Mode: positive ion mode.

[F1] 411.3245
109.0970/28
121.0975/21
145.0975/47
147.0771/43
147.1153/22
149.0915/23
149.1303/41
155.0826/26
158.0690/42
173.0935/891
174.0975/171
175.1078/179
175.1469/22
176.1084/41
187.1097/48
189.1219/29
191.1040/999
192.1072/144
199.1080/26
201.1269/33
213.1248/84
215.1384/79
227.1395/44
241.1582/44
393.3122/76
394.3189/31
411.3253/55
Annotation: Composition C28H43O2+; not identified further. A better scan would help confirm this. Much of the strong signal is not assigned to this ion. Eluted at 466 s.

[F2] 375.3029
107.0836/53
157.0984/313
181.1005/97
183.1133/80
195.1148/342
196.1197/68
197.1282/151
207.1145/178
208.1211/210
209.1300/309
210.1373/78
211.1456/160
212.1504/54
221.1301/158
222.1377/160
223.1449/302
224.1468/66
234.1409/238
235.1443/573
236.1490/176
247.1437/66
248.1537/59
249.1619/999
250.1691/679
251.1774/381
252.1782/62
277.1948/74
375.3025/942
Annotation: Ion formula probably C28H39+. A better scan would help confirm this. Much of the strong signal is not assigned to this ion. Eluted at 477 s.

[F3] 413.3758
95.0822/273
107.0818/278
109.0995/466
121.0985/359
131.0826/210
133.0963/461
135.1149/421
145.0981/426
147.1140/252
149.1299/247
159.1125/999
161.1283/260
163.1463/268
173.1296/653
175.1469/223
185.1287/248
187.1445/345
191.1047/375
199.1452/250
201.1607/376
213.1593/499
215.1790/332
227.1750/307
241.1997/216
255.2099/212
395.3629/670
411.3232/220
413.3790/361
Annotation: Ion formula probably C29H49O+. A better scan would help confirm this. Much of the strong signal is not assigned to this ion. Eluted at 479 s.

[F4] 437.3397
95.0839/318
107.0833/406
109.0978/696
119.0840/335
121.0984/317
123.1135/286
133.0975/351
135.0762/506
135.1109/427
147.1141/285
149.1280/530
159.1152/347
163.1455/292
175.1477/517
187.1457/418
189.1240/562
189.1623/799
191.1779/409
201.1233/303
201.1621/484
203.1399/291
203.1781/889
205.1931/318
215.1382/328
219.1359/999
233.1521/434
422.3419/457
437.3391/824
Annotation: Composition C30H45O2+; not identified further. Much of the strong signal is not assigned to this ion. Eluted at 469 s.

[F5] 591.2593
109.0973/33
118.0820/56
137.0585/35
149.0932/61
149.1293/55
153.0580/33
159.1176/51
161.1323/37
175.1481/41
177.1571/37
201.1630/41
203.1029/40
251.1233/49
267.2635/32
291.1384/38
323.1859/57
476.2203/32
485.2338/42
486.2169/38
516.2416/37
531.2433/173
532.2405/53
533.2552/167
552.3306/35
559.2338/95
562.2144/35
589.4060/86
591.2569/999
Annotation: Ion formula probably C35H35N4O5+. A better scan would help confirm this. Eluted at 477 s.
Annotated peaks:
- 137.0585 = C6H7N3O+•
- 149.1293 = C6H17N2O2+
- 153.0580 = C11H7N+•
- 159.1176 = C12H15+
- 161.1323 = C12H17+
- 175.1481 = C13H19+
- 201.1630 = C15H21+
- 203.1029 = C8H15N2O4+
- 291.1384 = C20H19O2+
- 476.2203 = C32H30NO3+ loss of C3H5N3O2
- 486.2169 = C32H28N3O2+ loss of C3H7NO3
- 516.2416 = C34H32N2O3+•
- 533.2552 = C33H33N4O3+ loss of C2H2O2
- 559.2338 = C34H31N4O4+ loss of CH4O
- 591.2569 = C35H35N4O5+ (precursor)

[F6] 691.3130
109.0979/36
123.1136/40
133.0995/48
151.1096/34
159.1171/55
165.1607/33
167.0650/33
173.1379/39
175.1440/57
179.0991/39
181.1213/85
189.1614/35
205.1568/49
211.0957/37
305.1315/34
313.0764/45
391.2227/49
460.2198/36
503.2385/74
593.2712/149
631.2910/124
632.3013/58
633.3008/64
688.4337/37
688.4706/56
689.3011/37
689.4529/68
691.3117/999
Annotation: Neutral losses: C2H4O2 to 631.2910. By mass alone: 159.1171 C12H15+. Eluted at 467 s.

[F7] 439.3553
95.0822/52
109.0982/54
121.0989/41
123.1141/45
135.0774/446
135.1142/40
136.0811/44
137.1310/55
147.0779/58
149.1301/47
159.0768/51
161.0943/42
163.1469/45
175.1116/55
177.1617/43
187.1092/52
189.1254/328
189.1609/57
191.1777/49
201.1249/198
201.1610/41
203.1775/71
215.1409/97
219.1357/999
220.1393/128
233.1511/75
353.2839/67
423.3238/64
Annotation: Ion formula probably C30H47O2+. A better scan would help confirm this. Much of the strong signal is not assigned to this ion. Eluted at 470 s.

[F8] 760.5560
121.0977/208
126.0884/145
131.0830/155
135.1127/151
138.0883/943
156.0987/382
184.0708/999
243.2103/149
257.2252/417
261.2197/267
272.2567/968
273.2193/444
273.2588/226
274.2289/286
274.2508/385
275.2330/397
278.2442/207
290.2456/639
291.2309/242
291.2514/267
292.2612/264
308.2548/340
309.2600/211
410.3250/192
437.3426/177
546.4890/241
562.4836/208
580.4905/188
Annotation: Neutral losses: C6H12O6 to 580.4905. By mass alone: 135.1127 C5H15N2O2+. Eluted at 474 s.

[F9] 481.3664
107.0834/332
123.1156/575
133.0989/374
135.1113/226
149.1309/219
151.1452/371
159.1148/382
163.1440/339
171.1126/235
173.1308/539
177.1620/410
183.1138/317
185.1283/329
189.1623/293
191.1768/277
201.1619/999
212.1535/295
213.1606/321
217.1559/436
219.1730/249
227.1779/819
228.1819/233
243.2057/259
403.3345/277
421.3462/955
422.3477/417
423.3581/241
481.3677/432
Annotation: Composition C32H49O3+; not identified further. Much of the strong signal is not assigned to this ion. Eluted at 480 s.

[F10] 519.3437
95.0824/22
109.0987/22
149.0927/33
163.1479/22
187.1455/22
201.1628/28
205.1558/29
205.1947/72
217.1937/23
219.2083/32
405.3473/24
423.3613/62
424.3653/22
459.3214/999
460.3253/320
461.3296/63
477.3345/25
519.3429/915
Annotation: Ion formula probably C32H48NaO4+. This ion alone may not settle the call. Eluted at 482 s.
Annotated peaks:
- 205.1947 = C15H25+
- 459.3214 = C30H44NaO2+ loss of C2H4O2
- 519.3429 = C32H48NaO4+ (precursor)

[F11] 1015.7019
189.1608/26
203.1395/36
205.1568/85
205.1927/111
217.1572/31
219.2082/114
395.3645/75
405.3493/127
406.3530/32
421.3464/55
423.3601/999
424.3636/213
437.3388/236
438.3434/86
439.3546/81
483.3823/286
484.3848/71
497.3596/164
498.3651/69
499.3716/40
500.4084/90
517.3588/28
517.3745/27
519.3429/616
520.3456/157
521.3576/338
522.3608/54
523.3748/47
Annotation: Ion formula probably C64H96NaO8+. Eluted at 483 s.
Annotated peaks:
- 205.1568 = C12H22NaO+
- 421.3464 = C30H45O+
- 519.3429 = C32H48NaO4+

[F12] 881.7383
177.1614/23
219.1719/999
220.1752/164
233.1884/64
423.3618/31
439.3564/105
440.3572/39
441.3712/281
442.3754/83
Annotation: Ion formula probably C60H97O4+. The call may need more than this one scan. Much of the strong signal is not assigned to this ion. Eluted at 465 s.

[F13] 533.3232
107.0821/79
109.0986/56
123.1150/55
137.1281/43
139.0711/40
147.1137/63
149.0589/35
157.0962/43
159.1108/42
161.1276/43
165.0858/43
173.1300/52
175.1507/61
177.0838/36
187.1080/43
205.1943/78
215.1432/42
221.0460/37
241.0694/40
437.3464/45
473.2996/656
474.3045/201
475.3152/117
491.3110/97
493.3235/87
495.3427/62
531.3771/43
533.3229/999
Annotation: Ion formula probably C32H46NaO5+. Eluted at 461 s.

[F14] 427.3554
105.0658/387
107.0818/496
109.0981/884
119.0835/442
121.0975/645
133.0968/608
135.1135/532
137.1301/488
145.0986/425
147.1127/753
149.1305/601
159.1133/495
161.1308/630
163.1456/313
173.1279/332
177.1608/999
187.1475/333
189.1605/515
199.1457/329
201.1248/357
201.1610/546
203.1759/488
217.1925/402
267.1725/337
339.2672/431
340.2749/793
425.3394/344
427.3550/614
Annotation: Ion formula probably C29H47O2+. A better scan would help confirm this. Much of the strong signal is not assigned to this ion. Eluted at 480 s.

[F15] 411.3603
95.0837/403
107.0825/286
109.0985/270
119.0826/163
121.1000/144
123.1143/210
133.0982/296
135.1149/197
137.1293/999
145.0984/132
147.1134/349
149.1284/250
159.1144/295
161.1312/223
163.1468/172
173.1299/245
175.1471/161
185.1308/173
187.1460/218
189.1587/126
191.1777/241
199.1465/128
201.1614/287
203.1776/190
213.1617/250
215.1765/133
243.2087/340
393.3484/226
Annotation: Composition C29H47O+; not identified further. A better scan would help confirm this. Much of the strong signal is not assigned to this ion. Eluted at 470 s.

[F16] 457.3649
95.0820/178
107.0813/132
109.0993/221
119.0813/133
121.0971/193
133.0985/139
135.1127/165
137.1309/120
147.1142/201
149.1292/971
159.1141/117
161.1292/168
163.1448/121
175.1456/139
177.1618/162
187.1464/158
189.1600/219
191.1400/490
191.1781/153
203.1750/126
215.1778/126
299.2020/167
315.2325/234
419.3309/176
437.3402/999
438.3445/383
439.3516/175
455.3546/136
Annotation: Composition C30H49O3+; not identified further. A better scan would help confirm this. Much of the strong signal is not assigned to this ion. Eluted at 465 s.

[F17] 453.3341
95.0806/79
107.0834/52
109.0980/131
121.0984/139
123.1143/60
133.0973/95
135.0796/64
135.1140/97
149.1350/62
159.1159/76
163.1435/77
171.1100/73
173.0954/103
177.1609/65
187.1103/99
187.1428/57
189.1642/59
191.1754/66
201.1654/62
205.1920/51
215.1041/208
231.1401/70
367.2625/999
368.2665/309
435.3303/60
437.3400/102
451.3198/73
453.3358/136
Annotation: Ion formula probably C30H45O3+. A better scan would help confirm this. Eluted at 469 s.
Annotated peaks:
- 135.0796 = C9H11O+
- 159.1159 = C12H15+
- 173.0954 = C12H13O+
- 189.1642 = C14H21+
- 367.2625 = C25H35O2+ loss of C5H10O
- 453.3358 = C30H45O3+ (precursor)

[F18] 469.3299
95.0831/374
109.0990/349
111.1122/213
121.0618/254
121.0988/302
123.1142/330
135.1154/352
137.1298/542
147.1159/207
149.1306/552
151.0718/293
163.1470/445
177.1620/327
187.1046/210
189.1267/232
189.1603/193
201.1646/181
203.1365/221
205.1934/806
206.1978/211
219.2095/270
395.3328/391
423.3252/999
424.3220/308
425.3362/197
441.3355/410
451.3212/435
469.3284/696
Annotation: Ion formula probably C30H45O4+. This ion alone may not settle the call. Much of the strong signal is not assigned to this ion. Eluted at 471 s.

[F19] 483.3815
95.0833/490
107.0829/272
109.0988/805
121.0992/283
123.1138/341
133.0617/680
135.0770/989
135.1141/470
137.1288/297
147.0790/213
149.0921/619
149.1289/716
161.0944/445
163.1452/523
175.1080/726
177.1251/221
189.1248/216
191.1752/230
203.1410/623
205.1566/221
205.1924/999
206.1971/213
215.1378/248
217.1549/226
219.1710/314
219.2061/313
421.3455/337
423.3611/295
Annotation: Neutral losses: C2H4O2 to 423.3611. By mass alone: 149.0921 C5H13N2O3+. Eluted at 484 s.

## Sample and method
Source: Atta texana
MS platform: maXis
Method: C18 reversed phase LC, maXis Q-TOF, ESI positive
Material: fungus garden
Extract: dichloromethane-methanol (2:1)
Setting: fungus garden layer D
Title: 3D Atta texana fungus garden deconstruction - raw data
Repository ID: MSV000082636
